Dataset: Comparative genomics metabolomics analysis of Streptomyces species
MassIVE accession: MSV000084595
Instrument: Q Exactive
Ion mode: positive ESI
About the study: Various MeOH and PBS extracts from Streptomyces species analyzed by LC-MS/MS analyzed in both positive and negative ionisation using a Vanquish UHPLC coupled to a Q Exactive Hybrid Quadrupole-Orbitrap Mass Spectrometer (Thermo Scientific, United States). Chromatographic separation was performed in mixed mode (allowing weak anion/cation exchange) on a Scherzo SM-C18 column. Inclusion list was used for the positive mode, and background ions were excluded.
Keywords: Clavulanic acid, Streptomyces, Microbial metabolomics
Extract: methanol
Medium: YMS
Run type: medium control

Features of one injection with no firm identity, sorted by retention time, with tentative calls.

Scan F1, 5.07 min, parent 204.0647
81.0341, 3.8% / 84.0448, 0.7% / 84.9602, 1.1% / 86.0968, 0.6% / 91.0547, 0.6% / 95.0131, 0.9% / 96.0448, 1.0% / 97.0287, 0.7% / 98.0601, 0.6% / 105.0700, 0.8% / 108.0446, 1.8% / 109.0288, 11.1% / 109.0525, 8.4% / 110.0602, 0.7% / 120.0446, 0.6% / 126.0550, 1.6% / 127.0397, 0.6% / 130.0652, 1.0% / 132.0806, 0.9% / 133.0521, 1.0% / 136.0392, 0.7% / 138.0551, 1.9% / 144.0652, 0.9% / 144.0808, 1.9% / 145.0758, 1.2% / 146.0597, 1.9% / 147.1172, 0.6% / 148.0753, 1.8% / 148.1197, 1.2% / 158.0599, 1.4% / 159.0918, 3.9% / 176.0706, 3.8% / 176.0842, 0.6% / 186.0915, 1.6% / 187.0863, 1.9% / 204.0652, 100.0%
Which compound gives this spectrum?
Ion formula probably C11H10NO3+. A better scan would help confirm this.
Peak formulas, by exact mass: 81.0341 = C5H5O+ (loss of C6H5NO2) | 84.0448 = C4H6NO+ (loss of C7H4O2) | 91.0547 = C7H7+ (loss of C4H3NO3) | 95.0131 = C5H3O2+ (loss of C6H7NO) | 96.0448 = C5H6NO+ (loss of C6H4O2) | 97.0287 = C5H5O2+ (loss of C6H5NO) | 105.0700 = C8H9+ (loss of C3HNO3) | 108.0446 = C6H6NO+ (loss of C5H4O2) | 109.0288 = C6H5O2+ (loss of C5H5NO) | 109.0525 = C6H7NO+• | 120.0446 = C7H6NO+ (loss of C4H4O2) | 127.0397 = C6H7O3+ (loss of C5H3N) | 130.0652 = C9H8N+ (loss of C2H2O3) | 132.0806 = C9H10N+ (loss of C2O3) | 136.0392 = C7H6NO2+ (loss of C4H4O) | 138.0551 = C7H8NO2+ (loss of C4H2O) | 146.0597 = C9H8NO+ (loss of C2H2O2) | 148.0753 = C9H10NO+ (loss of C2O2) | 158.0599 = C10H8NO+ (loss of CH2O2) | 176.0706 = C10H10NO2+ (loss of CO) | 204.0652 = C11H10NO3+ (precursor)

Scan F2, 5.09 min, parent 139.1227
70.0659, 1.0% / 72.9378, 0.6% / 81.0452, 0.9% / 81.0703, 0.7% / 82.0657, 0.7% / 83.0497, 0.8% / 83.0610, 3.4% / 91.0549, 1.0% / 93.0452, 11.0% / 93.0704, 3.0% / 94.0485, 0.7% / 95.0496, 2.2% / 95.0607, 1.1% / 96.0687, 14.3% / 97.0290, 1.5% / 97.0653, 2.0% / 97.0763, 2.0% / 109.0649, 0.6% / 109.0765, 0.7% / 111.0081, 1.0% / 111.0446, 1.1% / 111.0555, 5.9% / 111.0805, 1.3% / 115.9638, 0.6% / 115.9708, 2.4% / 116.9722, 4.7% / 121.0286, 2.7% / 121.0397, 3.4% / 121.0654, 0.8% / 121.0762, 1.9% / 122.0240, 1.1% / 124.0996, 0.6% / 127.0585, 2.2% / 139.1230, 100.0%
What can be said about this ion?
Ion C8H15N2+, likely [M+H]+ of C8H14N2; structure open.

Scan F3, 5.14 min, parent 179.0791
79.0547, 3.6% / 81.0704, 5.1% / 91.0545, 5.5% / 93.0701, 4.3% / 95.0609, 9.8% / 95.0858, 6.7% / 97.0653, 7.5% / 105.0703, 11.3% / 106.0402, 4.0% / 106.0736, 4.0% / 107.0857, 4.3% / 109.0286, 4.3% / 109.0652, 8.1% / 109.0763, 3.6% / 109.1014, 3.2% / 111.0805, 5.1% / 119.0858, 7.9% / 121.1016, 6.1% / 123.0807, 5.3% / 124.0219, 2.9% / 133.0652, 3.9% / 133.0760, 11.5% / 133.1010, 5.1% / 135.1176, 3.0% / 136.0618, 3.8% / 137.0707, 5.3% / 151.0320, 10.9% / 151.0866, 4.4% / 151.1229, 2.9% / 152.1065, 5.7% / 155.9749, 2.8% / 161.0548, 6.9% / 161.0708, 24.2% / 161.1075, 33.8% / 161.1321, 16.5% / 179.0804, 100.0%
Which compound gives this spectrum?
Fragments with one fitting formula: 137.0707 C7H9N2O+, 136.0618 C5H6N5+, 111.0805 C7H11O+, 109.0763 C6H9N2+, 109.0652 C7H9O+, 106.0402 C5H4N3+, 97.0653 C6H9O+, 95.0609 C5H7N2+, 81.0704 C6H9+, 79.0547 C6H7+.
